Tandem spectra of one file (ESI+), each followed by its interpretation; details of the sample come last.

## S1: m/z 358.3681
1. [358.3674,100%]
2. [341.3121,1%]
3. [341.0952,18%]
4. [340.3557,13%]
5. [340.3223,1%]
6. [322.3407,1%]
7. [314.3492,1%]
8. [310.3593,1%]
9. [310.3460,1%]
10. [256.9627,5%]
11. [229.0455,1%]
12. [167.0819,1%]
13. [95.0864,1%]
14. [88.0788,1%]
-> Ion formula probably C22H48NO2+. A better scan would help confirm this. It comes off at 213 s.

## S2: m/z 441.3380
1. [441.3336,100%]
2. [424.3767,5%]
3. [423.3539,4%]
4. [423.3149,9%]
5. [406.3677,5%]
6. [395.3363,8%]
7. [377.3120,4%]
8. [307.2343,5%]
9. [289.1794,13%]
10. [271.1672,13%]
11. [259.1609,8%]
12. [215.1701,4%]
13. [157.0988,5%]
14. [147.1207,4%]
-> Ion formula probably C29H45O3+. A better scan would help confirm this. It comes off at 178 s.

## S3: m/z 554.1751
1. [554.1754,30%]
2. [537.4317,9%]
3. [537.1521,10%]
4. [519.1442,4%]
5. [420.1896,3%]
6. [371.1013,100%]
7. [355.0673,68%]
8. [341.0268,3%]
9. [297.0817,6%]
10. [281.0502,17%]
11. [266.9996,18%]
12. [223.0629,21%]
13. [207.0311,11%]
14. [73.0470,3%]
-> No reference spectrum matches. Candidate ion formulas, none certain: C27H28N3O10+ (86% of fragment height). It comes off at 178 s.

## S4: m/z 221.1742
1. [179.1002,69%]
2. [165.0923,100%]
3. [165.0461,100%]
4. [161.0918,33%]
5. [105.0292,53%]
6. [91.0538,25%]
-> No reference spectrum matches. No formula scored well. It comes off at 192 s.

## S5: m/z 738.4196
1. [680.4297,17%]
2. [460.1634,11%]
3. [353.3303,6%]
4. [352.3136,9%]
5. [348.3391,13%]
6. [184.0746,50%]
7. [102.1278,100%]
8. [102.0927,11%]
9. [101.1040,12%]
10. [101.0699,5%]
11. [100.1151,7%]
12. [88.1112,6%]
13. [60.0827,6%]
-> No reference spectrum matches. No formula scored well. By mass alone: 102.1278 C6H16N+, 101.0699 C4H9N2O+, 88.1112 C5H14N+. It comes off at 204 s.

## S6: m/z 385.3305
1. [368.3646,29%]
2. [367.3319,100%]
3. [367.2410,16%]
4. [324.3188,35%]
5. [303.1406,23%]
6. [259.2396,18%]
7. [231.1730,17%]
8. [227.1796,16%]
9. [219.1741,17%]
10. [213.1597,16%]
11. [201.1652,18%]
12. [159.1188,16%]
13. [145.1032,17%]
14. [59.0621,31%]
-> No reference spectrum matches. No formula scored well. It comes off at 208 s.

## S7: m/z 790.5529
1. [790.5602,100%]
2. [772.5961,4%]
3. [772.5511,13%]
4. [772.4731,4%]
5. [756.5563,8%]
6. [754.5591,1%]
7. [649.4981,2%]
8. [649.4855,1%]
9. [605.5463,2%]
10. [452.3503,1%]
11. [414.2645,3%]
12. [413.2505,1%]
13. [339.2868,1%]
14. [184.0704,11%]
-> Ion formula probably C42H81NO10P+. It comes off at 271 s.

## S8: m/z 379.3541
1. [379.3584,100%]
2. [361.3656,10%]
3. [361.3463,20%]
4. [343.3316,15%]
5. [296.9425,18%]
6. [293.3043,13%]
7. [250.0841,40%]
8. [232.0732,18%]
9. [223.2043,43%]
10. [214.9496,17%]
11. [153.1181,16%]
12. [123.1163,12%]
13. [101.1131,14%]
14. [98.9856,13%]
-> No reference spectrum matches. No formula scored well. Losses from the precursor: 2 H2O to 343.3316. By mass alone: 123.1163 C9H15+. It comes off at 239 s.

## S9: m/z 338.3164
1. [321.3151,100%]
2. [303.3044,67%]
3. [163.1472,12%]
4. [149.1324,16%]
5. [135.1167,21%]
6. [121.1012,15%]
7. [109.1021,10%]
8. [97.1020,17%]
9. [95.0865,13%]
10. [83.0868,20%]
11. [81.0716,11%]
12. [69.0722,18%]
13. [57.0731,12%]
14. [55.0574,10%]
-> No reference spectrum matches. No formula scored well. By mass alone: 149.1324 C11H17+, 135.1167 C10H15+, 121.1012 C9H13+, 109.1021 C8H13+, 97.1020 C7H13+, 95.0865 C7H11+. It comes off at 269 s.

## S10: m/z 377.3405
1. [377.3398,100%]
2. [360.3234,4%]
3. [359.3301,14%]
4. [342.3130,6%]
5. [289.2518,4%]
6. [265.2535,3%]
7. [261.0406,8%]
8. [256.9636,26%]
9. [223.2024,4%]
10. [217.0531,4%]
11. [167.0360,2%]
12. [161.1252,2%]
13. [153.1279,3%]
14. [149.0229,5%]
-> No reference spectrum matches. No formula scored well. Losses from the precursor: H2O to 359.3301. By mass alone: 153.1279 C10H17O+. It comes off at 232 s.

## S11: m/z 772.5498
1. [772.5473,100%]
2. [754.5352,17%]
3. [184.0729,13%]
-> Probably PC 34:3;O, C42H78NO9P, as [M+H]+. This ion alone may not settle the call. It comes off at 262 s.
Peak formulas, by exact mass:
- 184.0729 C5H15NO4P+
- 754.5352 C42H77NO8P+
- 772.5473 C42H79NO9P+ (precursor)

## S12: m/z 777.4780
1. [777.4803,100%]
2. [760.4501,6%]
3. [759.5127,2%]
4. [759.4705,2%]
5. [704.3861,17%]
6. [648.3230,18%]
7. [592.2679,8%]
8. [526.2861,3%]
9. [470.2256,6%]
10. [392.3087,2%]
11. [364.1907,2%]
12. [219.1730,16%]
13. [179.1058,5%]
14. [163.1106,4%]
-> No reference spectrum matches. No formula scored well. Losses from the precursor: NH3 to 760.4501, H2O to 759.4705. It comes off at 215 s.

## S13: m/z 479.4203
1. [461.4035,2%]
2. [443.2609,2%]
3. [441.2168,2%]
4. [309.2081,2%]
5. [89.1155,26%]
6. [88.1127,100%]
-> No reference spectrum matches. Candidate ion formulas, none certain: C29H55N2O3+ (37% of fragment height). By mass alone: 88.1127 C5H14N+. It comes off at 185 s.

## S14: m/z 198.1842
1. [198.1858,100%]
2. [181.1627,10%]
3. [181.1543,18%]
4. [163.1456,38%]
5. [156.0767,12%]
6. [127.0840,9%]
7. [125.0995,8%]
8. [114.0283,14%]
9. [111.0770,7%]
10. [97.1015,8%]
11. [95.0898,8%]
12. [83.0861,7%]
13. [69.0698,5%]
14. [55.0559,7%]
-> Ion formula probably C12H24NO+. It comes off at 182 s.

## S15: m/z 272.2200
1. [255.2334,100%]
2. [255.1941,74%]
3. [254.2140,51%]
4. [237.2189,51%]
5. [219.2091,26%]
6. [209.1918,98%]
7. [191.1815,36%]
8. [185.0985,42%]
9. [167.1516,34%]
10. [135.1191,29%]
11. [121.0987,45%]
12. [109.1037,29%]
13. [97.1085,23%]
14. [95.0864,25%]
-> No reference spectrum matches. No formula scored well. Losses from the precursor: NH3 to 255.1941. It comes off at 192 s.

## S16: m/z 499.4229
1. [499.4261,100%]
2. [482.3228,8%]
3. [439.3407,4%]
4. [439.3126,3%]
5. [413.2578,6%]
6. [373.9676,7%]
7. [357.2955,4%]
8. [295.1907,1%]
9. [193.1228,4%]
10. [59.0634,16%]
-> Ion formula probably C32H55N2O2+. This ion alone may not settle the call. It comes off at 216 s.

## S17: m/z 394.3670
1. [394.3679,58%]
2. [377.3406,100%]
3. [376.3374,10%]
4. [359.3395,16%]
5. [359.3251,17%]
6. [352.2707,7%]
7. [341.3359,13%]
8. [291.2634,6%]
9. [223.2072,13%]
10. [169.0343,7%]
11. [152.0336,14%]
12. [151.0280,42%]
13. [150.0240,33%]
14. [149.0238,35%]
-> Ion formula probably C25H48NO2+. It comes off at 213 s.

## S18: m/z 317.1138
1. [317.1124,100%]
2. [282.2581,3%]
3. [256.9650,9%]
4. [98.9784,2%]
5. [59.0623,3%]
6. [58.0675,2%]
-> Ion formula probably C19H18NaO3+. This ion alone may not settle the call. It comes off at 190 s.

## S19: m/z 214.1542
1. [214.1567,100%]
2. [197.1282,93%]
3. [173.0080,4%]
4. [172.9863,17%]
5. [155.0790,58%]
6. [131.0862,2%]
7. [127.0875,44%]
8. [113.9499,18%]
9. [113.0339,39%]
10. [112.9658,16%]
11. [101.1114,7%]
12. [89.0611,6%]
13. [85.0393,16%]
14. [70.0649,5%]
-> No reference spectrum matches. No formula scored well. Losses from the precursor: NH3 to 197.1282. By mass alone: 127.0875 C6H11N2O+, 113.0339 C4H5N2O2+, 85.0393 C3H5N2O+, 70.0649 C4H8N+. It comes off at 187 s.

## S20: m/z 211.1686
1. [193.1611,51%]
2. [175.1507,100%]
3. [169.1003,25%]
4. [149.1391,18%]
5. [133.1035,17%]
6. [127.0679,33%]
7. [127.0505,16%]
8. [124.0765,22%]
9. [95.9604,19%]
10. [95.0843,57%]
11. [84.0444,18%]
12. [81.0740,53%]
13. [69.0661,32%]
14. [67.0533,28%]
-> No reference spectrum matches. No formula scored well. It comes off at 180 s.

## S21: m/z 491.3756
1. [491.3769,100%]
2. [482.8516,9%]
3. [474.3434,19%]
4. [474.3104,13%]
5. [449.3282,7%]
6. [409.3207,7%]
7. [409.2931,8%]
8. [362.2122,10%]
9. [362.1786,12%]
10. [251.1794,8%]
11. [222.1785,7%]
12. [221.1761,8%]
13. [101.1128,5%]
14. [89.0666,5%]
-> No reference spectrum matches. No formula scored well. Losses from the precursor: C3H6 to 449.3282. It comes off at 178 s.

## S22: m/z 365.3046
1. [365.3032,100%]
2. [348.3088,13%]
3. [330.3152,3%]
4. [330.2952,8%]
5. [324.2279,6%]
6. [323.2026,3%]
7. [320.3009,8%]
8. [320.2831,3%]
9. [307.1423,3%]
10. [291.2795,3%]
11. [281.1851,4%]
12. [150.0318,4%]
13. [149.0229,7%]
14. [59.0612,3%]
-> Ion formula probably C23H41O3+. It comes off at 188 s.

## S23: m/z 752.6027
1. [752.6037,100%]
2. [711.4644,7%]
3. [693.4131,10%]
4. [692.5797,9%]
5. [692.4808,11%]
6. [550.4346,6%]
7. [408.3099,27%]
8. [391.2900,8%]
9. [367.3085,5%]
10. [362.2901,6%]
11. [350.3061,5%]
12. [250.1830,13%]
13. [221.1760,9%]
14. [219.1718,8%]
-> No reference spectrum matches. No formula scored well. Losses from the precursor: C2H4O2 to 692.5797. It comes off at 197 s.

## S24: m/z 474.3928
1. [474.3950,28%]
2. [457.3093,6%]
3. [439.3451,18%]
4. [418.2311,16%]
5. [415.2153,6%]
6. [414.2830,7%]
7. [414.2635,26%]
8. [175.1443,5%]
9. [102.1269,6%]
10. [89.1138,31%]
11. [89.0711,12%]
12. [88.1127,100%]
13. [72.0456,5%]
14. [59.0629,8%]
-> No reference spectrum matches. No formula scored well. By mass alone: 102.1269 C6H16N+, 89.0711 C3H9N2O+, 88.1127 C5H14N+. It comes off at 199 s.

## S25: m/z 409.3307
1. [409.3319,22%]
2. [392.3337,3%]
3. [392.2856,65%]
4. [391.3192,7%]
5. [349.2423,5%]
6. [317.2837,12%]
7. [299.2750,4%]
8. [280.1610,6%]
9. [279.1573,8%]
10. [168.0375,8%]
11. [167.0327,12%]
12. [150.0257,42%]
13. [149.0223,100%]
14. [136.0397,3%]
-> Ion formula probably C25H45O4+. This ion alone may not settle the call. It comes off at 210 s.

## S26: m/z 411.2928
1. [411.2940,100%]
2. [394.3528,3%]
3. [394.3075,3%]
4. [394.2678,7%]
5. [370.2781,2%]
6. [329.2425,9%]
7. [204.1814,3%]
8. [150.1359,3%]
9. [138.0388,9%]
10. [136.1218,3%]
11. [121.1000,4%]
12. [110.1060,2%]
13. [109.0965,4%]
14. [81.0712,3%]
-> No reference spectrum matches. No formula scored well. Losses from the precursor: NH3 to 394.2678. It comes off at 200 s.

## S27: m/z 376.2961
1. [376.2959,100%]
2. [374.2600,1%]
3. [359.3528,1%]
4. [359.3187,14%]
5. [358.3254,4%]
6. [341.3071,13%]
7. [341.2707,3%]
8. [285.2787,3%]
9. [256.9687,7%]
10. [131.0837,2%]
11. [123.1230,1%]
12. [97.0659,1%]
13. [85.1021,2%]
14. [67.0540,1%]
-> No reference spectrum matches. No formula scored well. By mass alone: 85.1021 C6H13+, 67.0540 C5H7+. It comes off at 269 s.

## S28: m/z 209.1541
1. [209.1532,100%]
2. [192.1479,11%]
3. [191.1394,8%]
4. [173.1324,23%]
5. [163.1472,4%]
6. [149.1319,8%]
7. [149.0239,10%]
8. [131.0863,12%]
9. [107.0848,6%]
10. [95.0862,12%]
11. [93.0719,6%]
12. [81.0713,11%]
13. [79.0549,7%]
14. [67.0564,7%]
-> The ion is C13H21O2+. A better scan would help confirm this. It comes off at 180 s.

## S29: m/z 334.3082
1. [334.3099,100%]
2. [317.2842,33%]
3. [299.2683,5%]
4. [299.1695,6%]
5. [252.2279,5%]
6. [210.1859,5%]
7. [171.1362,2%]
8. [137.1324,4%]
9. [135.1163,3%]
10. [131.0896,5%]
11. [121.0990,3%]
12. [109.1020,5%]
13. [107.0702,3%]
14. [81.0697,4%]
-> Ion formula probably C22H40NO+. A better scan would help confirm this. It comes off at 195 s.
Peak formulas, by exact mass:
- 81.0697 C6H9+
- 109.1020 C8H13+
- 135.1163 C10H15+
- 137.1324 C10H17+
- 210.1859 C13H24NO+
- 317.2842 C22H37O+
- 334.3099 C22H40NO+ (precursor)

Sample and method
Sample origin: Homo sapiens
Sample: material: cultured hepatoma cells; method: positive mode QTOF lipidomics; medium: delipidated serum DMEM; strain: HuH-7 Lok; genotype: empty vector control; treatment: oleic acid 200 uM; time: 24 h
Project: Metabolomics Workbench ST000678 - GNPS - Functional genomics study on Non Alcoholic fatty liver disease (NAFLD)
Tags: Metabolomics Workbench, ST000678, MS analysis
